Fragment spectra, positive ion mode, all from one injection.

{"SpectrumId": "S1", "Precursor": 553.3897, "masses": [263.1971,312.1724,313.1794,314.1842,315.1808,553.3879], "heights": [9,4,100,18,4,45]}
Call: Likely formula C30H58O5S ([M+Na]+, ion C30H58NaO5S+). It comes off at 559 s.
Possible structures for C30H58O5S [M+Na]+ (probability): Didodecyl 3,3'-sulphinylbispropionate, CCCCCCCCCCCCOC(=O)CC[S+]([O-])CCC(=O)OCCCCCCCCCCCC, p=0.37; none of these, p=0.63
Peak assignments: 553.3879 = C30H58NaO5S+ precursor; 313.1794 = C15H30NaO3S+; 263.1971 = C15H28NaO2+

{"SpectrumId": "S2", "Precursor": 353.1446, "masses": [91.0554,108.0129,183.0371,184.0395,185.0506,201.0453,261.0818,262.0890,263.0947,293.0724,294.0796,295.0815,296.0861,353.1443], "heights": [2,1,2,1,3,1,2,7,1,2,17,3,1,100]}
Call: Ion formula C25H22P+; adduct and structure open. It comes off at 261 s.

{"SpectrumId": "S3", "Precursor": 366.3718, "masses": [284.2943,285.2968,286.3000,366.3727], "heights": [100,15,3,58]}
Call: Tentatively N-cyclohexyloctadecanamide, CCCCCCCCCCCCCCCCCC(=O)NC1CCCCC1 or a related isomer (C24H47NO, [M+H]+). It comes off at 538 s.
Possible structures for C24H47NO [M+H]+ (probability): N-cyclohexyloctadecanamide, CCCCCCCCCCCCCCCCCC(=O)NC1CCCCC1, p=0.66; none of these, p=0.34
Peak assignments: 366.3727 = C24H48NO+ precursor; 284.2943 = C18H38NO+ (loss of C6H10)

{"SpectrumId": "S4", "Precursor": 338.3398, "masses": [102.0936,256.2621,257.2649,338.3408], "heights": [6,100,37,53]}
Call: Likely N-cyclohexylhexadecanamide, CCCCCCCCCCCCCCCC(=O)NC1CCCCC1 or a close isomer (C22H43NO, [M+H]+). It comes off at 504 s.
Possible structures for C22H43NO [M+H]+ (probability): N-cyclohexylhexadecanamide, CCCCCCCCCCCCCCCC(=O)NC1CCCCC1, p=0.75; none of these, p=0.25
Peak assignments: 338.3408 = C22H44NO+ precursor; 256.2621 = C16H34NO+ (loss of C6H10)

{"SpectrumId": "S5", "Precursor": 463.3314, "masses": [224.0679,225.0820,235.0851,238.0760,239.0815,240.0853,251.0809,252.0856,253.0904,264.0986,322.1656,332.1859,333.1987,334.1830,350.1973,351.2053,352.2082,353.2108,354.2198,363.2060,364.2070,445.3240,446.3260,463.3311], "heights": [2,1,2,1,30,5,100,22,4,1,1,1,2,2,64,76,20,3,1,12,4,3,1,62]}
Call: Tentatively 1,4-bis(octylamino)anthracene-9,10-dione, CCCCCCCCNc1ccc(NCCCCCCCC)c2c1C(=O)c1ccccc1C2=O or a related isomer (C30H42N2O2, [M+H]+). It comes off at 574 s.
Possible structures for C30H42N2O2 [M+H]+ (probability): 1,4-bis(octylamino)anthracene-9,10-dione, CCCCCCCCNc1ccc(NCCCCCCCC)c2c1C(=O)c1ccccc1C2=O, p=0.26; 1,4-bis(2-ethylhexylamino)anthracene-9,10-dione, CCCCC(CC)CNc1ccc(NCC(CC)CCCC)c2c1C(=O)c1ccccc1C2=O, p=0.26; none of these, p=0.48
Peak assignments: 463.3311 = C30H43N2O2+ precursor; 363.2060 = C23H27N2O2+; 351.2053 = C22H27N2O2+; 251.0809 = C15H11N2O2+; 239.0815 = C14H11N2O2+

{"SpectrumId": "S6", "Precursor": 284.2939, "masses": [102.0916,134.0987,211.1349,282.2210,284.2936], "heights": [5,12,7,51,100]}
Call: Ion formula probably C18H38NO+. It comes off at 459 s.

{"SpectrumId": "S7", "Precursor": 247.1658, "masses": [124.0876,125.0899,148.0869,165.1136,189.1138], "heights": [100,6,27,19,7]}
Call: Ion formula probably C12H19N6+. It comes off at 567 s.
Peak assignments: 189.1138 = C10H13N4+ (loss of C2H6N2); 165.1136 = C8H13N4+ (loss of C4H6N2); 148.0869 = C8H10N3+ (loss of C4H9N3); 124.0876 = C6H10N3+

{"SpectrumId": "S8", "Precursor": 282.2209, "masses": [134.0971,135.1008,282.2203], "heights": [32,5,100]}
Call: Likely formula C20H27N ([M+H]+, ion C20H28N+). This scan alone may not settle the call. It comes off at 458 s.
Possible structures for C20H27N [M+H]+ (probability): DBDPA, CC(C)(C)c1ccc(Nc2ccc(C(C)(C)C)cc2)cc1, p=0.10; none of these, p=0.90
Peak assignments: 282.2203 = C20H28N+ precursor; 134.0971 = C9H12N+

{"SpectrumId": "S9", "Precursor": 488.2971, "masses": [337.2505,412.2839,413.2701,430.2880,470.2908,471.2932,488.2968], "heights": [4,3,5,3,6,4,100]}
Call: Tentatively glycocholic acid, CC(CCC(=O)NCC(=O)O)C1CCC2C3C(O)CC4CC(O)CCC4(C)C3CC(O)C12C (C26H43NO6, [M+Na]+). It comes off at 249 s.
Possible structures for C26H43NO6 [M+Na]+ (probability): glycocholic acid, CC(CCC(=O)NCC(=O)O)C1CCC2C3C(O)CC4CC(O)CCC4(C)C3CC(O)C12C, p=0.58; CC(CCC(=O)NCC(=O)O)C1CCC2C3CC(O)C4CC(O)CCC4(C)C3CC(O)C12C, p=0.04; none of these, p=0.38
Peak assignments: 488.2968 = C26H43NNaO6+ precursor; 470.2908 = C26H41NNaO5+ (loss of H2O); 413.2701 = C26H37O4+ (loss of H6NNaO2)

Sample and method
Sample origin: Capsicum annuum
MS platform: maXis
Method: maXis QTOF, C18, positive mode
Material: stem
Study: 3D Nightshade MaXis
